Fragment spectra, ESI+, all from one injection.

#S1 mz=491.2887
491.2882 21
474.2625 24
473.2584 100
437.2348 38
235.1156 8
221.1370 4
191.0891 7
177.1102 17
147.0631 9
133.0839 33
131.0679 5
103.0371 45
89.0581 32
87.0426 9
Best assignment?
Best ion formula, uncertain: C28H44O5P+. This spectrum alone may not be enough to confirm it. Much of the strong signal is not assigned to this ion. It comes off at 2.9 min.

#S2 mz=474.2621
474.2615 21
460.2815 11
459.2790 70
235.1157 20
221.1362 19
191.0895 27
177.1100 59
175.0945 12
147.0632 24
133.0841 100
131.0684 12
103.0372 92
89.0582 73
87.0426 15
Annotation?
By mass alone: 103.0372 C4H7O3+, 89.0582 C4H9O2+, 87.0426 C4H7O2+. Often a marker: 89.0582 (polyethylene glycol unit); isomers are possible. Formula candidates: C23H40NO9+ 0.15. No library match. It comes off at 2.9 min.

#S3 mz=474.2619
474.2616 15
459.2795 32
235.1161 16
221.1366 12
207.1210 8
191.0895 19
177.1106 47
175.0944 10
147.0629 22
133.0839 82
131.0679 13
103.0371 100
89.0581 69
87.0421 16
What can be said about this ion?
By mass alone: 103.0371 C4H7O3+, 89.0581 C4H9O2+, 87.0421 C4H7O2+. Often a marker: 89.0581 (polyethylene glycol unit); isomers are possible. Formula candidates: C23H40NO9+ 0.17; C23H41NO7P+ 0.09. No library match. It comes off at 2.9 min.

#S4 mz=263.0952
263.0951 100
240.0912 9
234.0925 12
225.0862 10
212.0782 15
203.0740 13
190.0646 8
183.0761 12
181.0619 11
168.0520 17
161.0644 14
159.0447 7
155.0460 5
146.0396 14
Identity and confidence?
Mass differences fit C2H4O2 to 203.0740. Formula: undetermined. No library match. It comes off at 2.9 min.

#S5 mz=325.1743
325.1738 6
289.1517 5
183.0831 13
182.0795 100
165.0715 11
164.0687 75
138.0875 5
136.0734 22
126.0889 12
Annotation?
Best ion formula, uncertain: C16H25N2O5+. Another ion of the same compound would help confirm this. Estimated probability 0.61. It comes off at 3.0 min.
Peaks: m/z 325.1738 C16H25N2O5+ precursor | m/z 289.1517 C16H21N2O3+ (2 H2O lost) | m/z 182.0795 C9H12NO3+ (C7H13NO2 lost) | m/z 164.0687 C9H10NO2+ (C7H15NO3 lost) | m/z 136.0734 C8H10NO+ (C8H15NO4 lost) | m/z 126.0889 C7H12NO+ (C9H13NO4 lost)

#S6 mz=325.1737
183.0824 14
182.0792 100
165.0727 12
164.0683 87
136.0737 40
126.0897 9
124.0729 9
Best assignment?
Best ion formula, uncertain: C16H25N2O5+. Another ion of the same compound would help confirm this. Estimated probability 0.59. It comes off at 3.0 min.
Peaks: m/z 182.0792 C9H12NO3+ (C7H13NO2 lost) | m/z 164.0683 C9H10NO2+ (C7H15NO3 lost) | m/z 136.0737 C8H10NO+ (C8H15NO4 lost) | m/z 126.0897 C7H12NO+ (C9H13NO4 lost) | m/z 124.0729 C7H10NO+

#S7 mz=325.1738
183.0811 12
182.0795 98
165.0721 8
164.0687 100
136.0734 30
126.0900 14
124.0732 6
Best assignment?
Best ion formula, uncertain: C16H25N2O5+. Another ion of the same compound would help confirm this. Estimated probability 0.54. It comes off at 3.0 min.
Peaks: m/z 182.0795 C9H12NO3+ (C7H13NO2 lost) | m/z 164.0687 C9H10NO2+ (C7H15NO3 lost) | m/z 136.0734 C8H10NO+ (C8H15NO4 lost) | m/z 126.0900 C7H12NO+ (C9H13NO4 lost) | m/z 124.0732 C7H10NO+

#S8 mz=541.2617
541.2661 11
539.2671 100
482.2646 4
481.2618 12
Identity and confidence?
Best ion formula, uncertain: C22H46KO12+. This scan alone may not settle the call. Much of the strong signal is not assigned to this ion. It comes off at 3.0 min.

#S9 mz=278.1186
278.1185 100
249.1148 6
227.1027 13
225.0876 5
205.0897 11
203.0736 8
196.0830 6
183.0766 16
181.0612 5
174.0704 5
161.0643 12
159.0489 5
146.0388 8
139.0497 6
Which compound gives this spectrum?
Best ion formula, uncertain: C18H16NO2+. This scan alone may not settle the call. It comes off at 3.0 min.

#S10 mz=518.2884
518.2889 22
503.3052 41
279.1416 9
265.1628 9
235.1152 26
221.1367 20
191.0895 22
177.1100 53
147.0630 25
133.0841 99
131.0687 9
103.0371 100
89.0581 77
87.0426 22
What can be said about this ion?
By mass alone: 103.0371 C4H7O3+, 89.0581 C4H9O2+, 87.0426 C4H7O2+. Often a marker: 89.0581 (polyethylene glycol unit); isomers are possible. Formula candidates: C25H44NO10+ 0.18. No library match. It comes off at 3.0 min.

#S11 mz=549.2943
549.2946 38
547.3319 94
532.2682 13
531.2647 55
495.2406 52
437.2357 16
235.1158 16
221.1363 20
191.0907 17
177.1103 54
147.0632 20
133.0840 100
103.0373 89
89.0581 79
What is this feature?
By mass alone: 103.0373 C4H7O3+, 89.0581 C4H9O2+. Often a marker: 89.0581 (polyethylene glycol unit); isomers are possible. Formula: undetermined. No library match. It comes off at 3.0 min.

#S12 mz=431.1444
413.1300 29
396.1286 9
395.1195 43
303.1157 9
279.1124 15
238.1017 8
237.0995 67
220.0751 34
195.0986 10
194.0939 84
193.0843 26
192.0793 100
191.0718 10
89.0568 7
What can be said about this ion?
Mass differences fit H2O to 413.1300, 2 H2O to 395.1195. Formula candidates: C21H23N2O8+ 0.31; C18H27N2O8S+ 0.09. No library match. It comes off at 3.0 min.

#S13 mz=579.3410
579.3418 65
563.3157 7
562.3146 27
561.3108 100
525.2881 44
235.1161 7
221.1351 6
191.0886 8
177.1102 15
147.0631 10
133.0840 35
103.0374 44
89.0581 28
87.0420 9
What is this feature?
By mass alone: 103.0374 C4H7O3+, 89.0581 C4H9O2+, 87.0420 C4H7O2+. Often a marker: 89.0581 (polyethylene glycol unit); isomers are possible. Formula candidates: C27H51N2O11+ 0.09. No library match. It comes off at 3.1 min.

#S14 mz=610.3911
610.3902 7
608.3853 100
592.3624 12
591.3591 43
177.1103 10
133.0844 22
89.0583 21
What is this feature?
Tentatively HO-PEG13-OH, OCCOCCOCCOCCOCCOCCOCCOCCOCCOCCOCCOCCOCCO (C26H54O14, [M+NH4]+). What was isolated is the M+2 isotope of that ion. Estimated probability 0.51. It comes off at 3.1 min.

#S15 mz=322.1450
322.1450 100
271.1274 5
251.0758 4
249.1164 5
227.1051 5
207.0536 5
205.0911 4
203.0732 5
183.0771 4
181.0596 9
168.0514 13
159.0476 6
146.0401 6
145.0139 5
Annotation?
Formula: undetermined. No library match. It comes off at 3.2 min.

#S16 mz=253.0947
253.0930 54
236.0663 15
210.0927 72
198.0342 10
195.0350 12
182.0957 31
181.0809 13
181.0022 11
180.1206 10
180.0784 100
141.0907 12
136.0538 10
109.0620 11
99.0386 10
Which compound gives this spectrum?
Tentatively Oxcarbazepine, NC(=O)N1c2ccccc2CC(=O)c2ccccc21 (C15H12N2O2, [M+H]+). Estimated probability 0.56. It comes off at 3.2 min.
Peaks: m/z 253.0930 C15H13N2O2+ precursor | m/z 236.0663 C15H10NO2+ (NH3 lost) | m/z 182.0957 C13H12N+ (C2HNO2 lost) | m/z 180.0784 C13H10N+ (C2H3NO2 lost) | m/z 109.0620 C7H9O+ (C8H4N2O lost)
Ranked candidates for C15H12N2O2 [M+H]+: Oxcarbazepine, NC(=O)N1c2ccccc2CC(=O)c2ccccc21: 0.56 | Carbamazepine-10,11-epoxide, NC(=O)N1c2ccccc2C2OC2c2ccccc21: 0.19 | 2-Hydroxycarbamazepine, NC(=O)N1c2ccccc2C=Cc2cc(O)ccc21: 0.04 | none of these: 0.21

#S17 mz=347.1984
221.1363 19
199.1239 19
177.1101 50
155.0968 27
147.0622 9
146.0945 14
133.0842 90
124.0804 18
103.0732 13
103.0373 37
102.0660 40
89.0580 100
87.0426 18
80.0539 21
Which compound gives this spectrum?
Reads as magnesium adduct ion (MgC18H31N2OS+). Estimated probability 0.64. It comes off at 3.3 min.

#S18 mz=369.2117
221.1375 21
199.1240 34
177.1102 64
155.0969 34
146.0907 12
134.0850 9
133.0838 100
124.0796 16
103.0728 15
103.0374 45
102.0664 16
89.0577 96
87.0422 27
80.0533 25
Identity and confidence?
Reads as magnesium adduct ion (MgC15H36NO5Cl+). Estimated probability 0.52. It comes off at 3.3 min.

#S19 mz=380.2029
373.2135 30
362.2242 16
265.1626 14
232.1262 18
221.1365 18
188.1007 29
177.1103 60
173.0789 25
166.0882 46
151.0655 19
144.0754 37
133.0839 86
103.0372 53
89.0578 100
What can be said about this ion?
Reads as magnesium adduct ion (MgC17H30N3O5+). Estimated probability 0.62. It comes off at 3.3 min.

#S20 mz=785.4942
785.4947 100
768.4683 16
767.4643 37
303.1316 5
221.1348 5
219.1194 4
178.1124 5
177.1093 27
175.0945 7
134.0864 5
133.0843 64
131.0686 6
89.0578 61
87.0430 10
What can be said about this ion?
By mass alone: 89.0578 C4H9O2+, 87.0430 C4H7O2+. Often a marker: 89.0578 (polyethylene glycol unit); isomers are possible. Formula: undetermined. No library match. It comes off at 3.4 min.

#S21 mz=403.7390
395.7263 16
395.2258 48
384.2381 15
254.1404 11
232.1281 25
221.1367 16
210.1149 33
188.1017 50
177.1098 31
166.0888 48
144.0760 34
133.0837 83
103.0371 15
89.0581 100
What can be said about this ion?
By mass alone: 103.0371 C4H7O3+, 89.0581 C4H9O2+. Often a marker: 89.0581 (polyethylene glycol unit); isomers are possible. Formula: undetermined. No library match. It comes off at 3.4 min.

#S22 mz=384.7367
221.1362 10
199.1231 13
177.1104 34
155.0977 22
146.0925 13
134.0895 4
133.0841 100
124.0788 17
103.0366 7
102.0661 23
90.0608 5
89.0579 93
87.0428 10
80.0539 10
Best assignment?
By mass alone: 103.0366 C4H7O3+, 89.0579 C4H9O2+, 87.0428 C4H7O2+. Often a marker: 89.0579 (polyethylene glycol unit); isomers are possible. Formula: undetermined. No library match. It comes off at 3.4 min.

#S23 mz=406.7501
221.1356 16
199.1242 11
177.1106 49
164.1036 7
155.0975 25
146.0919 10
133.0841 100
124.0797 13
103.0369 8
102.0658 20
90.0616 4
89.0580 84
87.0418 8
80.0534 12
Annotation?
By mass alone: 103.0369 C4H7O3+, 89.0580 C4H9O2+, 87.0418 C4H7O2+. Often a marker: 89.0580 (polyethylene glycol unit); isomers are possible. Formula: undetermined. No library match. It comes off at 3.4 min.

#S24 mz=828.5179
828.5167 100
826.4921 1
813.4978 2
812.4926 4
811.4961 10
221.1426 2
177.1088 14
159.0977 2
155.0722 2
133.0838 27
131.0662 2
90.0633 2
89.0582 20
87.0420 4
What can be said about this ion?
Tentatively OCCOCCOCCOCCOCCOCCOCCOCCOCCOCCOCCOCCOCCOCCOCCOCCOCCOCCO (C36H74O19, [M+NH4]+). Likely class: Organooxygen compounds. Estimated probability 0.63. It comes off at 3.4 min.
Peaks: m/z 828.5167 C36H78NO19+ precursor | m/z 177.1088 C8H17O4+ | m/z 133.0838 C6H13O3+ | m/z 89.0582 C4H9O2+ | m/z 87.0420 C4H7O2+
Ranked candidates for C36H74O19 [M+NH4]+: OCCOCCOCCOCCOCCOCCOCCOCCOCCOCCOCCOCCOCCOCCOCCOCCOCCOCCO: 0.63 | none of these: 0.37

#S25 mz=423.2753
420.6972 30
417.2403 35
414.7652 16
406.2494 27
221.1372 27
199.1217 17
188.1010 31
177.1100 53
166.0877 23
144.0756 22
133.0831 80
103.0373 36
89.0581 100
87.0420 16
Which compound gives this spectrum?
Mass differences fit NH3 to 406.2494. By mass alone: 103.0373 C4H7O3+, 89.0581 C4H9O2+, 87.0420 C4H7O2+. Often a marker: 89.0581 (polyethylene glycol unit); isomers are possible. Formula: undetermined. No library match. It comes off at 3.4 min.

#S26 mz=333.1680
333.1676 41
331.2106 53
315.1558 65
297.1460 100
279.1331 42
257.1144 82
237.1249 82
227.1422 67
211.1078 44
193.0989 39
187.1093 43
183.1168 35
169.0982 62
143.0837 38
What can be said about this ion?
Ion C19H25O5+, likely [M+H]+ of C19H24O5; structure open. Estimated probability 0.78. It comes off at 3.4 min.
Peaks: m/z 333.1676 C19H25O5+ precursor | m/z 315.1558 C19H23O4+ (H2O lost) | m/z 297.1460 C19H21O3+ (2 H2O lost) | m/z 279.1331 C19H19O2+ (3 H2O lost) | m/z 257.1144 C16H17O3+ (C3H8O2 lost) | m/z 237.1249 C17H17O+ (C2H8O4 lost) | m/z 227.1422 C16H19O+ (C3H6O4 lost) | m/z 211.1078 C15H15O+ (C4H10O4 lost) | m/z 187.1093 C13H15O+ (C6H10O4 lost) | m/z 183.1168 C14H15+ (C5H10O5 lost) | m/z 169.0982 C13H13+ (C6H12O5 lost) | m/z 143.0837 C11H11+ (C8H14O5 lost)

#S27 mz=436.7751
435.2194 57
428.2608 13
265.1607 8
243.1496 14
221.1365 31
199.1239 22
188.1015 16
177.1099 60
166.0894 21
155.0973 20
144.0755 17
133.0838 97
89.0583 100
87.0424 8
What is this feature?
By mass alone: 89.0583 C4H9O2+, 87.0424 C4H7O2+. Often a marker: 89.0583 (polyethylene glycol unit); isomers are possible. Formula: undetermined. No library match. It comes off at 3.5 min.

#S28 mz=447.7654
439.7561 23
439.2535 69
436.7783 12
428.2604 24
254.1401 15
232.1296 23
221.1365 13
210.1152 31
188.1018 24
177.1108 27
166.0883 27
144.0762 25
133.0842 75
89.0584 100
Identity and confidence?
By mass alone: 89.0584 C4H9O2+. Often a marker: 89.0584 (polyethylene glycol unit); isomers are possible. Formula: undetermined. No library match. It comes off at 3.5 min.

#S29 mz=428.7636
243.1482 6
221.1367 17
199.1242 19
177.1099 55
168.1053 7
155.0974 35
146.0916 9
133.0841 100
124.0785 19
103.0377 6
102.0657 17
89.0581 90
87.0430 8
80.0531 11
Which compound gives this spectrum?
By mass alone: 103.0377 C4H7O3+, 89.0581 C4H9O2+, 87.0430 C4H7O2+. Often a marker: 89.0581 (polyethylene glycol unit); isomers are possible. Formula: undetermined. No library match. It comes off at 3.5 min.

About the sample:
Sample origin: Homo sapiens
Acquired on: maXis
Study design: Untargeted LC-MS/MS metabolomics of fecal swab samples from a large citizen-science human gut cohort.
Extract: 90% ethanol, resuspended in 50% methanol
Material: feces
Clinical group: unhealthy (not otherwise specified)
Project: AmericanGut3K dataset
Tags: Fecal
